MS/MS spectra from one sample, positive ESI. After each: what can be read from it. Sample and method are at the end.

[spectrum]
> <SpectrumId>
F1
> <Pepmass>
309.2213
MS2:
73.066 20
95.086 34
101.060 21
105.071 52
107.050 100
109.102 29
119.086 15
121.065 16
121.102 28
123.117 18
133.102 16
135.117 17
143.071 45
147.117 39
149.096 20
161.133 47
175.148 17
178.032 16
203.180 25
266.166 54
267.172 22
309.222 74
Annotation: Tentative formulas, best first: C22H29O+ (82% of fragment height). If C22H29O+: fragment formulas: 203.180 C15H23+, 175.148 C13H19+, 161.133 C12H17+, 149.096 C10H13O+, 147.117 C11H15+, 135.117 C10H15+, 133.102 C10H13+, 123.117 C9H15+, 121.102 C9H13+, 121.065 C8H9O+, 119.086 C9H11+, 109.102 C8H13+, 107.050 C7H7O+, 105.071 C8H9+, 95.086 C7H11+, 73.066 C4H9O+. Elutes at 10.0 min.

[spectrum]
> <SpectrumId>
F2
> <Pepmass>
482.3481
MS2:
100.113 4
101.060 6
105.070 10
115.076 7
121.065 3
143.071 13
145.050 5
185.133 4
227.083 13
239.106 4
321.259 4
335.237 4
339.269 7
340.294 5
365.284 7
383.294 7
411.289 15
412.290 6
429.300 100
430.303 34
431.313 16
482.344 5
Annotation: Likely formula C27H44O6 ([M+NH4]+, ion C27H48NO6+). Likely class: Steroids and steroid derivatives. Elutes at 10.0 min.
Peak formulas, by exact mass: 101.060: C5H9O2+; 105.070: C8H9+; 115.076: C6H11O2+; 145.050: C6H9O4+; 185.133: C14H17+; 335.237: C24H31O+; 339.269: C24H35O+; 365.284: C26H37O+; 383.294: C26H39O2+ (loss of CH9NO4); 411.289: C27H39O3+ (loss of H9NO3); 429.300: C27H41O4+ (loss of 2 H2O + NH3); 482.344: precursor

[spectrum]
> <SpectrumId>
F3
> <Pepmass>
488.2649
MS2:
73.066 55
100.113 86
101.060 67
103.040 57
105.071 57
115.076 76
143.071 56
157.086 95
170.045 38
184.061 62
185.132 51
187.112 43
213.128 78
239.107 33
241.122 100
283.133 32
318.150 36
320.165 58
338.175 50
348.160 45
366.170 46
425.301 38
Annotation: Likely formula C27H37NO7 ([M+H]+, ion C27H38NO7+). Elutes at 10.0 min.
Peak formulas, by exact mass: 73.066: C4H9O+; 100.113: C6H14N+; 101.060: C5H9O2+; 103.040: C4H7O3+; 105.071: C8H9+; 115.076: C6H11O2+; 157.086: C8H13O3+; 170.045: C7H8NO4+; 184.061: C8H10NO4+; 185.132: C14H17+; 187.112: C13H15O+; 213.128: C15H17O+; 239.107: C16H15O2+; 241.122: C16H17O2+; 283.133: C18H19O3+; 320.165: C18H24O5+•; 338.175: C21H24NO3+; 348.160: C19H24O6+•; 366.170: C19H26O7+•

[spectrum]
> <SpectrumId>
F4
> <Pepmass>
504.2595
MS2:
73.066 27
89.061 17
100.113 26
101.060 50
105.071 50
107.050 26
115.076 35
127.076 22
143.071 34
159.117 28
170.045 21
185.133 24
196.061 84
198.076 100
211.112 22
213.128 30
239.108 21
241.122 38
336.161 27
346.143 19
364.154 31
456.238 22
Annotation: Likely formula C27H37NO8 ([M+H]+, ion C27H38NO8+). Elutes at 10.1 min.
Peak formulas, by exact mass: 73.066: C4H9O+; 100.113: C6H14N+; 101.060: C5H9O2+; 105.071: C8H9+; 107.050: C7H7O+; 115.076: C6H11O2+; 127.076: C7H11O2+; 159.117: C12H15+; 170.045: C7H8NO4+; 185.133: C14H17+; 196.061: C9H10NO4+; 198.076: C9H12NO4+; 211.112: C15H15O+; 213.128: C15H17O+; 239.108: C16H15O2+; 241.122: C16H17O2+; 346.143: C19H22O6+•; 364.154: C19H24O7+•; 456.238: C26H34NO6+ (loss of CH4O2)

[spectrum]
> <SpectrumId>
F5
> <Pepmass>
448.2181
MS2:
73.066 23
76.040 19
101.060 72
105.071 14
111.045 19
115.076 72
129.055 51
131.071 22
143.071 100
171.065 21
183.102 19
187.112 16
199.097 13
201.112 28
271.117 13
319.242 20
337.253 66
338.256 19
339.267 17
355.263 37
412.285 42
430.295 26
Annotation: Likely formula C20H30O10 ([M+NH4]+, ion C20H34NO10+). Likely class: Carboxylic acids and derivatives. Elutes at 10.1 min.
Peak formulas, by exact mass: 73.066: C4H9O+; 101.060: C5H9O2+; 105.071: C8H9+; 111.045: C6H7O2+; 115.076: C6H11O2+; 129.055: C6H9O3+; 131.071: C6H11O3+; 171.065: C8H11O4+; 183.102: C10H15O3+; 187.112: C13H15O+; 199.097: C10H15O4+; 201.112: C10H17O4+; 271.117: C13H19O6+

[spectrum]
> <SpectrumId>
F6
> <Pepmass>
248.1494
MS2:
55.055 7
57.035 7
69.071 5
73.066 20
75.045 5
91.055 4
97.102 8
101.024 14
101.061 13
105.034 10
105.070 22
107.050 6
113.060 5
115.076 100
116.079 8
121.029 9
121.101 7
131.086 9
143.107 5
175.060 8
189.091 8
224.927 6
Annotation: Likely formula C11H18O5 ([M+NH4]+, ion C11H22NO5+). Elutes at 10.1 min.
Peak formulas, by exact mass: 55.055: C4H7+; 57.035: C3H5O+; 69.071: C5H9+; 73.066: C4H9O+; 75.045: C3H7O2+; 91.055: C7H7+; 97.102: C7H13+; 101.024: C4H5O3+; 101.061: C5H9O2+; 105.034: C7H5O+; 105.070: C8H9+; 107.050: C7H7O+; 113.060: C6H9O2+; 115.076: C6H11O2+; 121.029: C7H5O2+; 121.101: C9H13+; 131.086: C10H11+; 143.107: C8H15O2+; 175.060: C7H11O5+ (loss of C4H11N)

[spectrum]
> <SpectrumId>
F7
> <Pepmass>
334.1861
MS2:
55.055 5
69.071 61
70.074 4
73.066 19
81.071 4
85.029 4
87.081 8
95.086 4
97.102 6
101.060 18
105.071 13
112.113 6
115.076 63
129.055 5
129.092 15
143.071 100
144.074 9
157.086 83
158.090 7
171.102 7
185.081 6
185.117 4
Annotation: Likely formula C15H24O7 ([M+NH4]+, ion C15H28NO7+). Elutes at 10.1 min.
Peak formulas, by exact mass: 55.055: C4H7+; 69.071: C5H9+; 73.066: C4H9O+; 81.071: C6H9+; 87.081: C5H11O+; 95.086: C7H11+; 97.102: C7H13+; 101.060: C5H9O2+; 105.071: C8H9+; 115.076: C6H11O2+; 129.055: C6H9O3+; 129.092: C7H13O2+; 157.086: C8H13O3+; 171.102: C9H15O3+; 185.081: C9H13O4+; 185.117: C10H17O3+

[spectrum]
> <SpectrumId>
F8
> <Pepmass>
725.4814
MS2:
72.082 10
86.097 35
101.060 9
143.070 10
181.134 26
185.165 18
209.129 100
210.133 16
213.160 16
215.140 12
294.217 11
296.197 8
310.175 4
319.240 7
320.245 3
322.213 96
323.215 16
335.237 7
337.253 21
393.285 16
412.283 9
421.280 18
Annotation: Small ions: 86.097 C5H12N+, 72.082 C4H10N+. Often a marker: 86.097 (leucine or isoleucine immonium); isomers are possible. Elutes at 10.1 min.

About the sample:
Organism or sample type: Fusarium fujikuroi
Instrument: Q Exactive
Study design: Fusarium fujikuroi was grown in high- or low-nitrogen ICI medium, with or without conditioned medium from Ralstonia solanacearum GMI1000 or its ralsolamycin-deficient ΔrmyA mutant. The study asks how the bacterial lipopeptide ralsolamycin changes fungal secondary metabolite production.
Run details: treatment: conditioned medium of R. solanacearum ΔrmyA mutant (no ralsolamycin); material: culture extract; medium: high-nitrogen ICI medium (60 mM NH4NO3)
Title: Fusarium
Keywords: Co-Culture 10% ICI 100% ICI
